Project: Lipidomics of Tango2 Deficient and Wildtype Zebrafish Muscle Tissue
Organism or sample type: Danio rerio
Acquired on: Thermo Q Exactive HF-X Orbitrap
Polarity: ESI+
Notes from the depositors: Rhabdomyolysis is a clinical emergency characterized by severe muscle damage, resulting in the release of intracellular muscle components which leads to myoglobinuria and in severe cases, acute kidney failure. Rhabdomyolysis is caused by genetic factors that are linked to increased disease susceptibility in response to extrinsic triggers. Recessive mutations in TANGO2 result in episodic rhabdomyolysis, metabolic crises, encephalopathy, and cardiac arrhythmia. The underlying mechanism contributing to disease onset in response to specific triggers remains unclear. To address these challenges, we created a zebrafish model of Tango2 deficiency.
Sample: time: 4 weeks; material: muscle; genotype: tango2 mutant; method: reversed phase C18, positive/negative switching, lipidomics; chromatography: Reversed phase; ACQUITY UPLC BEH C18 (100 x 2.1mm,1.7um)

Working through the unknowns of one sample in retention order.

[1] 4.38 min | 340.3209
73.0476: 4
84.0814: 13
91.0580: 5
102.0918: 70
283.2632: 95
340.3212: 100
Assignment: Composition C21H42NO2+; not identified further.

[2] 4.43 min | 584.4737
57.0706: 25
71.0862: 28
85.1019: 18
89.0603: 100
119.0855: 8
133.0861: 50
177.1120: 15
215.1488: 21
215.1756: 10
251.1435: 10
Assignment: Tentatively CCCCCCCCCCCCCCOCCOCCOCCOCCOCCOCCOCCOCCO or a related isomer (C30H62O9, [M+NH4]+). Class: Organooxygen compounds.
Structure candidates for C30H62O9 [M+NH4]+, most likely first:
CCCCCCCCCCCCCCOCCOCCOCCOCCOCCOCCOCCOCCO 0.58
not listed 0.42
Assigned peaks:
177.1120 C8H17O4+
133.0861 C6H13O3+
119.0855 C9H11+
89.0603 C4H9O2+
85.1019 C6H13+
71.0862 C5H11+
57.0706 C4H9+

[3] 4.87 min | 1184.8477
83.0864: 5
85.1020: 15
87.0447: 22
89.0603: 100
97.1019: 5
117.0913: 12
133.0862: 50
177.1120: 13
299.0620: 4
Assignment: Ion C58H122NO22+, likely [M+NH4]+ of C58H118O22; structure open.
Structure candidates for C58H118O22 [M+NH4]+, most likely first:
CCCCCCCCCCCCCCCCOCCOCCOCCOCCOCCOCCOCCOCCOCCOCCOCCOCCOCCOCCOCCOCCOCCOCCOCCOCCOCCO 0.21
not listed 0.79
Assigned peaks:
299.0620 C9H15O11+
177.1120 C8H17O4+
133.0862 C6H13O3+
117.0913 C6H13O2+
97.1019 C7H13+
89.0603 C4H9O2+
87.0447 C4H7O2+
85.1020 C6H13+
83.0864 C6H11+

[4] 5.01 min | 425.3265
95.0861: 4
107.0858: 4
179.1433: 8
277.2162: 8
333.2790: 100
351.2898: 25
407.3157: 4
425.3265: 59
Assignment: Ion C25H45O5+, likely [M+H]+ of C25H44O5; structure open.

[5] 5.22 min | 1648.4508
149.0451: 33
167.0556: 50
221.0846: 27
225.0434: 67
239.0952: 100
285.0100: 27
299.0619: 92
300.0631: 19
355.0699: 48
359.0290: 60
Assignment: Reads as siloxane background ion.

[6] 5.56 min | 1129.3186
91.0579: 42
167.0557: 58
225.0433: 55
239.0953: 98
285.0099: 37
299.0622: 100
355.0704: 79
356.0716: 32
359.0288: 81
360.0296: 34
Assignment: Reads as siloxane background ion.

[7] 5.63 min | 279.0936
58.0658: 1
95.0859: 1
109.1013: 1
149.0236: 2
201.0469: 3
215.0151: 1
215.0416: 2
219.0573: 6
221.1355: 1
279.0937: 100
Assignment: Best ion formula, uncertain: C18H16OP+.

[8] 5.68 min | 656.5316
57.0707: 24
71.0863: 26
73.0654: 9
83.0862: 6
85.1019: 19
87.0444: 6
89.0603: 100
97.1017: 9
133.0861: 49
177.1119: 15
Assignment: Likely CCCCCCCCCCCCCCCCOCCOCCOCCOCCOCCOCCOCCOCCOCCO or a close isomer (C34H70O10, [M+NH4]+). Class: Organooxygen compounds.
Structure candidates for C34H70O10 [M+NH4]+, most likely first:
CCCCCCCCCCCCCCCCOCCOCCOCCOCCOCCOCCOCCOCCOCCO 0.71
not listed 0.29
Assigned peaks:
97.1017 C7H13+
87.0444 C4H7O2+
85.1019 C6H13+
83.0862 C6H11+
73.0654 C4H9O+
71.0863 C5H11+
57.0707 C4H9+

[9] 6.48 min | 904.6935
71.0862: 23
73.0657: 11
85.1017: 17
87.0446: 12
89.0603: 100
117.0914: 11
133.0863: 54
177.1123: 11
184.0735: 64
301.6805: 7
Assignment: By mass alone: 133.0863 C6H13O3+, 117.0914 C6H13O2+, 89.0603 C4H9O2+, 87.0446 C4H7O2+, 85.1017 C6H13+, 71.0862 C5H11+. No formula scored well. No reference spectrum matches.

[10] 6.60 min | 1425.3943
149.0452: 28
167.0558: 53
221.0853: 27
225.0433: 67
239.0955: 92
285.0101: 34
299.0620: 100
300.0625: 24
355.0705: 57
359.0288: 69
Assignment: Reads as siloxane background ion.

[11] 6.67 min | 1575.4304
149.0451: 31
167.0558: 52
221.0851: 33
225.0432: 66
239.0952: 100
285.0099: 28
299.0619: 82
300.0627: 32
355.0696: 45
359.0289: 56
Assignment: Reads as siloxane background ion.

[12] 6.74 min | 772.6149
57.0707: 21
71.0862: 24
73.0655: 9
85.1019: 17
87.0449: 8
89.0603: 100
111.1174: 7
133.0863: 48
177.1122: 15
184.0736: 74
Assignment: By mass alone: 133.0863 C6H13O3+, 111.1174 C8H15+, 89.0603 C4H9O2+, 87.0449 C4H7O2+, 85.1019 C6H13+, 73.0655 C4H9O+, 71.0862 C5H11+, 57.0707 C4H9+. No formula scored well. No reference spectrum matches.

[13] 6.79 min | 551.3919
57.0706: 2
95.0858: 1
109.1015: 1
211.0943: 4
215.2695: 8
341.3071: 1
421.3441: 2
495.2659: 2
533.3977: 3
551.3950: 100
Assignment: By mass alone: 109.1015 C8H13+, 95.0858 C7H11+, 57.0706 C4H9+. No formula scored well. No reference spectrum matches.

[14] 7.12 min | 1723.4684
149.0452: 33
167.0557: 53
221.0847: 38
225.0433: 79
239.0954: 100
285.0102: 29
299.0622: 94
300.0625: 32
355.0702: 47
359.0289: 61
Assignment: Reads as siloxane background ion.

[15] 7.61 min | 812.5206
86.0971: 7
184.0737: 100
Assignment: Best ion formula, uncertain: C45H76NNaO8P+. Class: Glycerophospholipids. Another ion of the same compound would help confirm this.
Assigned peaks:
86.0971 C5H12N+

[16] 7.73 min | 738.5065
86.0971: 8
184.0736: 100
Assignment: Composition C41H73NO8P+; not identified further. A better scan would help confirm this.
Assigned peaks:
184.0736 C5H15NO4P+
86.0971 C5H12N+

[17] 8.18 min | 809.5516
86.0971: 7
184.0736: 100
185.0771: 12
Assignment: Best ion formula, uncertain: C45H79NO9P+.

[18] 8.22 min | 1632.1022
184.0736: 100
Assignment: Best ion formula, uncertain: C94H157N2O16P2+.
Assigned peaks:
184.0736 C5H15NO4P+

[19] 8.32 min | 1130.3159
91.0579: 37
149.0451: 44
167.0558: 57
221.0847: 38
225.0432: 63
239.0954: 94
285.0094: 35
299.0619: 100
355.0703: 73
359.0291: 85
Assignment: By mass alone: 149.0451 C5H9O5+. No formula scored well. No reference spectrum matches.

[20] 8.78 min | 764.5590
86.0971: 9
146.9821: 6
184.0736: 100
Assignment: Likely the lipid PC O-36:6 (C44H78NO7P, [M+H]+).
Assigned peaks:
184.0736 C5H15NO4P+
86.0971 C5H12N+

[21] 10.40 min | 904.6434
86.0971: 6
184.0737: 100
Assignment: Ion C52H91NO9P+, likely [M+H]+ of C52H90NO9P; structure open. Class: Glycerophospholipids.
Assigned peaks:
184.0737 C5H15NO4P+
86.0971 C5H12N+

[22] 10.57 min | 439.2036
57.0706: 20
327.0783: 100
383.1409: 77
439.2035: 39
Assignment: Composition C26H32O4P+; not identified further. Possibly formed in the source.

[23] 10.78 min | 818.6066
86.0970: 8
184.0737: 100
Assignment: Ion C48H85NO7P+, likely [M+H]+ of C48H84NO7P; structure open. Class: Glycerophospholipids.
Assigned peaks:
184.0737 C5H15NO4P+
86.0970 C5H12N+

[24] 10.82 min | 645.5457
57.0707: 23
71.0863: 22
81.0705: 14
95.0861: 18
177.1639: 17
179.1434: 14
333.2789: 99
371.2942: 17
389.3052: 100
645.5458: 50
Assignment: Best ion formula, uncertain: C41H73O5+. Another ion of the same compound would help confirm this.

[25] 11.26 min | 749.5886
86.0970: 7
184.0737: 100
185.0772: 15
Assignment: [M+H]+ of PC 33:0, C41H82NO8P. The selected precursor is its M+1 isotope peak.

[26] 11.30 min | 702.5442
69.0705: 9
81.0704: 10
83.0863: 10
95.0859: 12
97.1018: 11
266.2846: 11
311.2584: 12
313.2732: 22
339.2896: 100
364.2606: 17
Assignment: Composition C39H77NO7P+; not identified further.

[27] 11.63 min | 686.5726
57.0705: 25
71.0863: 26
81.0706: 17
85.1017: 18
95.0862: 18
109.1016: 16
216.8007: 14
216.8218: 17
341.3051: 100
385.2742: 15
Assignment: Composition C43H76NO5+; not identified further. Class: Glycerolipids.
Assigned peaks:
385.2742 C25H37O3+
109.1016 C8H13+
95.0862 C7H11+
85.1017 C6H13+
81.0706 C6H9+
71.0863 C5H11+
57.0705 C4H9+

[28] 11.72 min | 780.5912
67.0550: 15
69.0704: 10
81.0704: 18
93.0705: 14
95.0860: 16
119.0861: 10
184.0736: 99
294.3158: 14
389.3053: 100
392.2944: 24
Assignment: Best ion formula, uncertain: C45H83NO7P+. Class: Glycerophospholipids.
Assigned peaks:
392.2944 C20H43NO4P+
294.3158 C20H40N+
184.0736 C5H15NO4P+
119.0861 C9H11+
95.0860 C7H11+
93.0705 C7H9+
81.0704 C6H9+
69.0704 C5H9+
67.0550 C5H7+

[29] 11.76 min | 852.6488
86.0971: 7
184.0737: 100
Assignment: Best ion formula, uncertain: C49H91NO8P+.
Assigned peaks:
184.0737 C5H15NO4P+
86.0971 C5H12N+

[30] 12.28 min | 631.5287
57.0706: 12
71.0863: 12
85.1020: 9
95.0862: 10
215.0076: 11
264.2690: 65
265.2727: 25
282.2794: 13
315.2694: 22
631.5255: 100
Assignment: By mass alone: 95.0862 C7H11+, 85.1020 C6H13+, 71.0863 C5H11+, 57.0706 C4H9+. No formula scored well. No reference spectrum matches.
